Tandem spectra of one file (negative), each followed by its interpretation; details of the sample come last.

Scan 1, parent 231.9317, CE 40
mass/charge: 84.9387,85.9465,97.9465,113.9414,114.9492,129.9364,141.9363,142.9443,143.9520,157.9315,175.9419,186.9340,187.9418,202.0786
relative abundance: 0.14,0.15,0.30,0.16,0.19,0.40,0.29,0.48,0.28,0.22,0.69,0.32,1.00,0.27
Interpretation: Likely inorganic or metal-containing ion. Eluted at 88 s.

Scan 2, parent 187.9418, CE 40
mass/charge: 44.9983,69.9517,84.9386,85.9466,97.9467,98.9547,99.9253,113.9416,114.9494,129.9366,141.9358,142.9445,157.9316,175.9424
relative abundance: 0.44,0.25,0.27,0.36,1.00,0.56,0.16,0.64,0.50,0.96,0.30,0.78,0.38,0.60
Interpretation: Likely inorganic or metal-containing ion. Eluted at 86 s.

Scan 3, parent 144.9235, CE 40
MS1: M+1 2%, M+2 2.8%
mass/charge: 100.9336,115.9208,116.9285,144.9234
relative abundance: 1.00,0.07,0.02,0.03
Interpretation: Likely inorganic or metal-containing ion. Eluted at 90 s.

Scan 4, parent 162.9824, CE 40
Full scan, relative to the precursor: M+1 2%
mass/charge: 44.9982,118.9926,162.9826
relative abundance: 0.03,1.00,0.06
ann: -,C2F5- loss of CO2,C3F5O2- (precursor)
Interpretation: Ion formula probably C3F5O2-. Eluted at 101 s.
Ranked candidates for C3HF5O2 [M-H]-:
PFPrA, O=C(O)C(F)(F)C(F)(F)F 24%
not listed 76%

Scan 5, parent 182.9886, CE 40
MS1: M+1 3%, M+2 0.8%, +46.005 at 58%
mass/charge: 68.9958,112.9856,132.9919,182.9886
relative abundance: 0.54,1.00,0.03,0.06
ann: CF3-,C2F3O2- loss of CHF3,-,C3HF6O2- (precursor)
Interpretation: Ion formula probably C3HF6O2-. Eluted at 91 s.

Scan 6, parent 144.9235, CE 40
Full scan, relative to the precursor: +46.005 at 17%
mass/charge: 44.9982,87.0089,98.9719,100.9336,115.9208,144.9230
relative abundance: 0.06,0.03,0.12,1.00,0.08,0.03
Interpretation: Likely inorganic or metal-containing ion. Eluted at 101 s.

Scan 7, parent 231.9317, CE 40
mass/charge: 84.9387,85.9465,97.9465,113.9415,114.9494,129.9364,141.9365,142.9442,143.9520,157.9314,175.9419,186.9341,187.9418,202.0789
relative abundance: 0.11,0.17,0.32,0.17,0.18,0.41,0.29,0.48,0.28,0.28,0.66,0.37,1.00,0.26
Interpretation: Likely inorganic or metal-containing ion. Eluted at 91 s.

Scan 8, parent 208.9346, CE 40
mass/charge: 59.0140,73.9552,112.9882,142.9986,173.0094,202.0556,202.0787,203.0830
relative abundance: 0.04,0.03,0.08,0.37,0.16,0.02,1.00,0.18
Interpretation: Formula: undetermined. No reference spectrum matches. Eluted at 94 s.

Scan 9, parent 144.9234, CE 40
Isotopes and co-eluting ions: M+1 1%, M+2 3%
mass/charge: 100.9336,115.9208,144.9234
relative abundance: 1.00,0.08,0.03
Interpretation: Likely inorganic or metal-containing ion. Eluted at 93 s.

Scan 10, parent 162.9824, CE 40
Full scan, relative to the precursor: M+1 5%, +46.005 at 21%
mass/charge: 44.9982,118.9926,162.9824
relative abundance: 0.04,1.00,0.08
ann: -,C2F5- loss of CO2,C3F5O2- (precursor)
Interpretation: Likely PFPrA, O=C(O)C(F)(F)C(F)(F)F (C3HF5O2, [M-H]-). This scan alone may not settle the call. Eluted at 90 s.
Ranked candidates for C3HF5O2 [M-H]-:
PFPrA, O=C(O)C(F)(F)C(F)(F)F 87%
not listed 13%

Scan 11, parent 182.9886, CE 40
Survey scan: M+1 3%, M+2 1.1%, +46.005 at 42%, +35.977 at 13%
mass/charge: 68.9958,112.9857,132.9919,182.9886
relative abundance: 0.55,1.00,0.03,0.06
ann: CF3-,C2F3O2- loss of CHF3,-,C3HF6O2- (precursor)
Interpretation: Ion formula probably C3HF6O2-. Eluted at 108 s.

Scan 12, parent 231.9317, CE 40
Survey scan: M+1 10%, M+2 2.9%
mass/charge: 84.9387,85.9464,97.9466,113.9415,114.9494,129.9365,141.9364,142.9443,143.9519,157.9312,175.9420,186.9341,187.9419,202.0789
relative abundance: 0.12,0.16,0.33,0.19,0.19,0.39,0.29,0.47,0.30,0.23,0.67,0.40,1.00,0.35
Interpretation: Likely inorganic or metal-containing ion. Eluted at 106 s.

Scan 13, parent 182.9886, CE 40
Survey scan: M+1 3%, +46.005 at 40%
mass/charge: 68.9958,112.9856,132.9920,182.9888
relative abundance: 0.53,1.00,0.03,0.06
ann: CF3-,C2F3O2- loss of CHF3,-,C3HF6O2- (precursor)
Interpretation: Ion formula C3HF6O2-; adduct and structure open. This scan alone may not settle the call. Eluted at 98 s.

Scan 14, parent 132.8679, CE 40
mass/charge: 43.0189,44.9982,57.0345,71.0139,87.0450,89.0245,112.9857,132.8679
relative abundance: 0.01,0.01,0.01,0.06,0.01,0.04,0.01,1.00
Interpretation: Formula: undetermined. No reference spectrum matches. Eluted at 108 s.

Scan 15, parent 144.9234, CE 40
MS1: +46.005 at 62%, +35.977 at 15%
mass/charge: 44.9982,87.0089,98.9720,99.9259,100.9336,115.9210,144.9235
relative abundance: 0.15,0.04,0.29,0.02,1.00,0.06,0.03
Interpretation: Likely inorganic or metal-containing ion. Eluted at 105 s.

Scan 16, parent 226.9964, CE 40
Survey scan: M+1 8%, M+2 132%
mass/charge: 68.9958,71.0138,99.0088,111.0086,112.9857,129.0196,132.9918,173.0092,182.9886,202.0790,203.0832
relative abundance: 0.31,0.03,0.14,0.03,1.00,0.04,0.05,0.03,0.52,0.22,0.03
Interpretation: Ion formula probably C6H8ClO7-. This scan alone may not settle the call. Much of the strong signal is not assigned to this ion. Eluted at 88 s.

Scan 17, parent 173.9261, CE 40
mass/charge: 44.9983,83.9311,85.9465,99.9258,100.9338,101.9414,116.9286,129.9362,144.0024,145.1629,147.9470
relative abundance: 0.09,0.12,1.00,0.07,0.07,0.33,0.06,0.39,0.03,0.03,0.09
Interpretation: Likely inorganic or metal-containing ion. Eluted at 88 s.

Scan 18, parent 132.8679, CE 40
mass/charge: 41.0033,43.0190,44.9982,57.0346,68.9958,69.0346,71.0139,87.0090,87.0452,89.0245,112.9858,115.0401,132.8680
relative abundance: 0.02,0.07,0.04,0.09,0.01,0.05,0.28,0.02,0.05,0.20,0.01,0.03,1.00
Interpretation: Formula: undetermined. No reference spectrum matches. The spectrum may be mixed. Eluted at 103 s.

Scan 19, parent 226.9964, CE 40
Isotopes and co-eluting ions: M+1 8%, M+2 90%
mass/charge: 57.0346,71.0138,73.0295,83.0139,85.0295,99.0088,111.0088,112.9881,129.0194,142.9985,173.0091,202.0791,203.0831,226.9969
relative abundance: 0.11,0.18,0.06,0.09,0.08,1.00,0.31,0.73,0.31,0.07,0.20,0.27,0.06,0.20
ann: C3H5O-,C3H3O2-,C3H5O2-,C4H3O2-,C4H5O2-,C4H3O3-,C5H3O3-,C4HO4-,C5H5O4- loss of CH3ClO3,C5H3O5- loss of CH5ClO2,C6H5O6- loss of H3ClO,-,-,C6H8ClO7- (precursor)
Interpretation: Likely formula C6H9ClO7 ([M-H]-, ion C6H8ClO7-). Eluted at 94 s.
Ranked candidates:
O=C1OC(C(O)CO)C2(O)OC12O as [M+Cl]- 8%
5-[(1S)-1,2-dihydroxyethyl]-4-hydroperoxyoxolane-2,3-dione, O=C1OC(C(O)CO)C(OO)C1=O as [M+Cl]- 7%
5-[(1S)-1,2-dihydroxyethyl]-3,3-dihydroxyoxolane-2,4-dione, O=C1OC(C(O)CO)C(=O)C1(O)O as [M+Cl]- 6%
O=C(O)C(O)C(O)C(Cl)C(O)C(=O)O as [M-H]- (in silico) 4%
not listed 75%

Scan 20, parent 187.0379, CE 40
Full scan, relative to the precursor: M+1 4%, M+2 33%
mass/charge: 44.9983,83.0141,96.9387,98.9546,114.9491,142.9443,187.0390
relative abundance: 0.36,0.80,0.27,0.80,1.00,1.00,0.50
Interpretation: Likely inorganic or metal-containing ion. Eluted at 92 s.

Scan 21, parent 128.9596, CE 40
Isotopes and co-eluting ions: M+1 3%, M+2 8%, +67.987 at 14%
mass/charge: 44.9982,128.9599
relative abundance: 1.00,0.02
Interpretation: Likely salt cluster ion: C2H2O4K-. This scan alone may not settle the call. Eluted at 104 s.

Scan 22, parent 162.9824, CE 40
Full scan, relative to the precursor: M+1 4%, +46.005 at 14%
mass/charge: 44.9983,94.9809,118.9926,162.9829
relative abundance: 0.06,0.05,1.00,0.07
ann: -,-,C2F5- loss of CO2,C3F5O2- (precursor)
Interpretation: Likely PFPrA, O=C(O)C(F)(F)C(F)(F)F (C3HF5O2, [M-H]-). Eluted at 86 s.
Ranked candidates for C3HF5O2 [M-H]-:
PFPrA, O=C(O)C(F)(F)C(F)(F)F 80%
not listed 20%

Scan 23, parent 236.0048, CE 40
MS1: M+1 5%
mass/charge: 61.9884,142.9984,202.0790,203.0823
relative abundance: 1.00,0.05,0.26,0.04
ann: -,C5H3O5- loss of CH3NO4,-,-
Interpretation: Ion formula probably C6H6NO9-. Eluted at 84 s.

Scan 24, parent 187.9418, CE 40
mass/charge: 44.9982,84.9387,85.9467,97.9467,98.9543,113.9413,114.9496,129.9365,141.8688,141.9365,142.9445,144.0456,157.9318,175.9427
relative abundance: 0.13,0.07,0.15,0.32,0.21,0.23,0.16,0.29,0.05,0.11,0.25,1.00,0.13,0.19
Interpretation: Likely inorganic or metal-containing ion. Eluted at 89 s.

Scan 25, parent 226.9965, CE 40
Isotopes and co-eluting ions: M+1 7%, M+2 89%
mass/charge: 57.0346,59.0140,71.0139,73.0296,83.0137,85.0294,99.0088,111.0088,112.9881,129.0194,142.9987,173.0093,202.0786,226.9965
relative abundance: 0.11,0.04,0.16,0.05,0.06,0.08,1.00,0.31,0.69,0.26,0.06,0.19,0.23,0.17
ann: C3H5O-,C2H3O2-,C3H3O2-,C3H5O2-,C4H3O2-,C4H5O2-,C4H3O3-,C5H3O3-,C4HO4-,C5H5O4- loss of CH3ClO3,C5H3O5- loss of CH5ClO2,C6H5O6- loss of H3ClO,-,C6H8ClO7- (precursor)
Interpretation: Likely formula C6H9ClO7 ([M-H]-, ion C6H8ClO7-). Eluted at 84 s.
Ranked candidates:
O=C1OC(C(O)CO)C2(O)OC12O as [M+Cl]- 8%
5-[(1S)-1,2-dihydroxyethyl]-4-hydroperoxyoxolane-2,3-dione, O=C1OC(C(O)CO)C(OO)C1=O as [M+Cl]- 7%
5-[(1S)-1,2-dihydroxyethyl]-3,3-dihydroxyoxolane-2,4-dione, O=C1OC(C(O)CO)C(=O)C1(O)O as [M+Cl]- 6%
O=C(O)C(O)C(O)C(Cl)C(O)C(=O)O as [M-H]- (in silico) 4%
not listed 75%

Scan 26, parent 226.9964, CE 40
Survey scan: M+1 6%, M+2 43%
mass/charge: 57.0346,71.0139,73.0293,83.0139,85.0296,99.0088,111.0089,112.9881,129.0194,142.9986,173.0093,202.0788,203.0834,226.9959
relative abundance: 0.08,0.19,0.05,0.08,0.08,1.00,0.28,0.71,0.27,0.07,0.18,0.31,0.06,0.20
ann: C3H5O-,C3H3O2-,C3H5O2-,C4H3O2-,C4H5O2-,C4H3O3-,C5H3O3-,C4HO4-,C5H5O4- loss of CH3ClO3,C5H3O5- loss of CH5ClO2,C6H5O6- loss of H3ClO,-,-,C6H8ClO7- (precursor)
Interpretation: Likely formula C6H9ClO7 ([M-H]-, ion C6H8ClO7-). Eluted at 98 s.
Ranked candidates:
O=C1OC(C(O)CO)C2(O)OC12O as [M+Cl]- 8%
5-[(1S)-1,2-dihydroxyethyl]-4-hydroperoxyoxolane-2,3-dione, O=C1OC(C(O)CO)C(OO)C1=O as [M+Cl]- 7%
5-[(1S)-1,2-dihydroxyethyl]-3,3-dihydroxyoxolane-2,4-dione, O=C1OC(C(O)CO)C(=O)C1(O)O as [M+Cl]- 6%
O=C(O)C(O)C(O)C(Cl)C(O)C(=O)O as [M-H]- (in silico) 4%
not listed 75%

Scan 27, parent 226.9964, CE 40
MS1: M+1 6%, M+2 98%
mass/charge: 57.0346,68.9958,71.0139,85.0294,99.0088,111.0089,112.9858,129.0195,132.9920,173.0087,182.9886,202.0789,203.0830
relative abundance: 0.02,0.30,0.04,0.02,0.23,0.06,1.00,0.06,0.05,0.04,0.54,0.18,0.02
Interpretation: Ion formula probably C6H8ClO7-. This scan alone may not settle the call. Much of the strong signal is not assigned to this ion. Eluted at 91 s.

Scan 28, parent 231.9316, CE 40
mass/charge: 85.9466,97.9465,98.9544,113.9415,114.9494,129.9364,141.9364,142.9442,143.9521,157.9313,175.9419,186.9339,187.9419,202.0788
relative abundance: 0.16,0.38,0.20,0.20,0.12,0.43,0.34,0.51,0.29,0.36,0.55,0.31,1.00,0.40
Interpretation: Likely inorganic or metal-containing ion. Eluted at 85 s.

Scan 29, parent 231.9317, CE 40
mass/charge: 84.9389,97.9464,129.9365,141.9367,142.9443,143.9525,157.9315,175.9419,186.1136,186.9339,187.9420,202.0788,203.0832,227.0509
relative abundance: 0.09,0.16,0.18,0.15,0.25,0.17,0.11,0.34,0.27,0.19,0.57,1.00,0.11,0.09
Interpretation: Likely inorganic or metal-containing ion. Eluted at 103 s.

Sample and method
Mass spectrometer: Thermo Orbitrap Exploris 240
Preparation in this study: Frozen ground tissue extracted with biphasic MTBE/water/acetonitrile; aqueous phase analysed by HILIC ( BEH) on Orbitrap Exploris 240, negative mode; MS/MS on pooled samples.
Run type: pooled QC
Run details: material: Plant; chromatography: HILIC; Acquity BEH (50 mm length × 2.1 mm i.d. 1.7 µm particle size); treatment factor: No Treatment
Project: Untargeted analysis of Gastrolobium bilobum
